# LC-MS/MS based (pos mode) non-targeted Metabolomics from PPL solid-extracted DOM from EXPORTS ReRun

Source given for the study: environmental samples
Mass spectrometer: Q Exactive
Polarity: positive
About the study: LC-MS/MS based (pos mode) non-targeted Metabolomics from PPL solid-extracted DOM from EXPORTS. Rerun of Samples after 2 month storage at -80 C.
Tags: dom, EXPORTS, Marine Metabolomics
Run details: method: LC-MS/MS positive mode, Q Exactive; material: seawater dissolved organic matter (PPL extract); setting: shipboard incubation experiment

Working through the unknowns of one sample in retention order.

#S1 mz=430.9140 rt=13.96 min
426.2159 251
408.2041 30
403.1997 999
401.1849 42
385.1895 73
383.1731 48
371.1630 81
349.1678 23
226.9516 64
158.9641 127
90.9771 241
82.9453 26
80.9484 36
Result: Probably not a sample metabolite as such: salt cluster ion, C6H6O12Na7+. A better scan would help confirm this.

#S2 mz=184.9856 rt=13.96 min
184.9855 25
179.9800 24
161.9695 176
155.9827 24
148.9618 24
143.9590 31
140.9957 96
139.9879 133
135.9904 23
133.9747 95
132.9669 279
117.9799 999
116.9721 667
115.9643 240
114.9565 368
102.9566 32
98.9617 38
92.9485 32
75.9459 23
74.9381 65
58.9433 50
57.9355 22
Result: Likely inorganic or metal-containing ion.

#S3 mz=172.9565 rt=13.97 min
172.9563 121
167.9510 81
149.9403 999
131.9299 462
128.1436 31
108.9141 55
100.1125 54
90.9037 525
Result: Likely inorganic or metal-containing ion.

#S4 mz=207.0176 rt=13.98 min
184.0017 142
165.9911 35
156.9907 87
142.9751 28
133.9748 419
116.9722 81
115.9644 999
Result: Likely inorganic or metal-containing ion. A better scan would help confirm this.

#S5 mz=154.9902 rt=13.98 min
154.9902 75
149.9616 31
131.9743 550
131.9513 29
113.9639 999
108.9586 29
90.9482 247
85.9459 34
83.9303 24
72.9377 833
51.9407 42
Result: Likely inorganic or metal-containing ion.

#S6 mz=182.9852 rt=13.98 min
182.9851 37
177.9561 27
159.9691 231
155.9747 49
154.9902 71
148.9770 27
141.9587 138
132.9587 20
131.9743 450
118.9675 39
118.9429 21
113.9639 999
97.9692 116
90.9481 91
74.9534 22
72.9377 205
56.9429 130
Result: Likely inorganic or metal-containing ion.

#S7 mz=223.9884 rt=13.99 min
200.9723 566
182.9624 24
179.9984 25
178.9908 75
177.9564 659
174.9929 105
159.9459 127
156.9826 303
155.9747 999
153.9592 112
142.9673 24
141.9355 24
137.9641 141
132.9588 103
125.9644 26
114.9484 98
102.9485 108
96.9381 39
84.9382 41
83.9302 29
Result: Likely inorganic or metal-containing ion.

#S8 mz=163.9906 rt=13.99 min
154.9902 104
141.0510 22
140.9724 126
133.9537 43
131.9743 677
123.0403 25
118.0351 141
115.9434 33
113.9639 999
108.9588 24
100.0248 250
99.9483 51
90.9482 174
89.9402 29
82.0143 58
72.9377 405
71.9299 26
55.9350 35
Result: Probably not a sample metabolite as such: iron adduct ion, FeC5H6N3+.

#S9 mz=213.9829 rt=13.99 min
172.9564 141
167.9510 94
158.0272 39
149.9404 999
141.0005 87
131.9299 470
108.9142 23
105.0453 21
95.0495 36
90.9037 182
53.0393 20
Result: Likely inorganic or metal-containing ion.

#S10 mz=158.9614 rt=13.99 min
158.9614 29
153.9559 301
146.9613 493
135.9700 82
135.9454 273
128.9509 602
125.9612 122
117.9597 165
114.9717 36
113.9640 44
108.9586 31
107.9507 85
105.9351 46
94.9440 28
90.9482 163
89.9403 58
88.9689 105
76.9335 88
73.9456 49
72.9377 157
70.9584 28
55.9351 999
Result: Likely inorganic or metal-containing ion.

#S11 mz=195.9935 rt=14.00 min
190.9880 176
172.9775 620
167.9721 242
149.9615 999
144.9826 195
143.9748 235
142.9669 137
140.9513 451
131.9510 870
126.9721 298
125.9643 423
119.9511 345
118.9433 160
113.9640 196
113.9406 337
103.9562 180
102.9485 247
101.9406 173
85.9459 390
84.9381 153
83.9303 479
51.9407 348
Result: Likely inorganic or metal-containing ion.

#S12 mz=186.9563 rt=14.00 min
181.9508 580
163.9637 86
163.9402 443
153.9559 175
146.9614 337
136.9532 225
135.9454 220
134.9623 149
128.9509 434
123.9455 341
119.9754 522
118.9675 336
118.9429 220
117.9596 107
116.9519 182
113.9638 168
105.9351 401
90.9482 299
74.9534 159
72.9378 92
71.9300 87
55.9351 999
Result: Likely inorganic or metal-containing ion.

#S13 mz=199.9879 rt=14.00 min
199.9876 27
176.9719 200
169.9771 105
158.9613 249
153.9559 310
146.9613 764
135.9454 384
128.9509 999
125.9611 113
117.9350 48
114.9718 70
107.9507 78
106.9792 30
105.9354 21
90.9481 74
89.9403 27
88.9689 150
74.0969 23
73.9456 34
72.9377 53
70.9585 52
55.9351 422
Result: Likely inorganic or metal-containing ion.

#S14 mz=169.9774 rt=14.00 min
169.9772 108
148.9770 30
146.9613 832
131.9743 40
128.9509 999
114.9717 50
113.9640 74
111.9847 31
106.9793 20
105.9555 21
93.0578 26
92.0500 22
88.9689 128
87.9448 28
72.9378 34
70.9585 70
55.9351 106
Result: Likely inorganic or metal-containing ion.

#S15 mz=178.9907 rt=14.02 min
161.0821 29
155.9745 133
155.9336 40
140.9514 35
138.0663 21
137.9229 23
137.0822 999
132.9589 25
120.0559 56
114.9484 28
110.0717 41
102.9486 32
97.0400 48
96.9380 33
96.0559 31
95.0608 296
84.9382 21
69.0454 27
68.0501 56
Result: Likely inorganic or metal-containing ion.

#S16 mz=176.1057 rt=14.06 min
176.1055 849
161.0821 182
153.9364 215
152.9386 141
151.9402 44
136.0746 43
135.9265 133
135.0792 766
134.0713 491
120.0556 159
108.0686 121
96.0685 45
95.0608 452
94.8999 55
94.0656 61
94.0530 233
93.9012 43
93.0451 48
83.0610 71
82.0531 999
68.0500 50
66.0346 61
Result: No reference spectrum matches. No confident formula. Low-mass fragments fit 161.0821 C8H9N4+, 134.0713 C7H8N3+, 120.0556 C6H6N3+, 94.0656 C6H8N+.

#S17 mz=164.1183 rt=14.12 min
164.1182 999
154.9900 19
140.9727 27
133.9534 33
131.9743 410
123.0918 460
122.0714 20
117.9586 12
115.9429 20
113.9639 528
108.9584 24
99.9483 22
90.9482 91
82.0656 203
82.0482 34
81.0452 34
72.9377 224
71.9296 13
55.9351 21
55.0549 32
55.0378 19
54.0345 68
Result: Ion formula probably C9H14N3+. The call may need more than this one scan.

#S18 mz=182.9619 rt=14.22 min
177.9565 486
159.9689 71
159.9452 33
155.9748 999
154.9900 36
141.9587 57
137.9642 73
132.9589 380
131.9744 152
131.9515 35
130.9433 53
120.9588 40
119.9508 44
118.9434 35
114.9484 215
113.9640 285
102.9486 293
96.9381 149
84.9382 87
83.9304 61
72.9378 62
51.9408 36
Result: Likely inorganic or metal-containing ion.

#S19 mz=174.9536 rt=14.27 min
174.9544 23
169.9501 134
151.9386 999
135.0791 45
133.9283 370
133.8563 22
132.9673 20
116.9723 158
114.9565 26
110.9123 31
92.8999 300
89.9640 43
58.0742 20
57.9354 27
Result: Likely inorganic or metal-containing ion.

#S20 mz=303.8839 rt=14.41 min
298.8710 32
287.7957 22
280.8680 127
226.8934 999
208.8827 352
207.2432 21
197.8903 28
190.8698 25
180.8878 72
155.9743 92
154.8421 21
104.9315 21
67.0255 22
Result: Likely inorganic or metal-containing ion.

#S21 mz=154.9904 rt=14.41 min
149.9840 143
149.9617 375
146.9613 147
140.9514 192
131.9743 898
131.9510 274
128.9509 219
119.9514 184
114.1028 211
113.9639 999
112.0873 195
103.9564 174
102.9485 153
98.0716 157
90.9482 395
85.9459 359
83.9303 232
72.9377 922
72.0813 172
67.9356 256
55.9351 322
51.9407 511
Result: Likely inorganic or metal-containing ion.

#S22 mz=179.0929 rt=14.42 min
179.0923 112 C8H11N4O+ precursor
155.9743 379
155.9334 92
142.9670 39
141.9595 48
140.9514 64
137.9230 33
137.0822 999 C6H9N4+ (C2H2O lost)
132.9593 74
126.9719 45
120.0557 55 C6H6N3+ (C2H5NO lost)
116.9723 47
114.9592 40
114.9487 55
110.0716 56 C5H8N3+ (C3H3NO lost)
102.9486 91
96.9381 107
95.0608 353 C5H7N2+ (C3H4N2O lost)
84.9379 48
83.9304 34
68.0501 90 C4H6N+
56.0137 48 C2H2NO+
Result: Ion C8H11N4O+, likely [M+H]+ of C8H10N4O; structure open. A better scan would help confirm this.
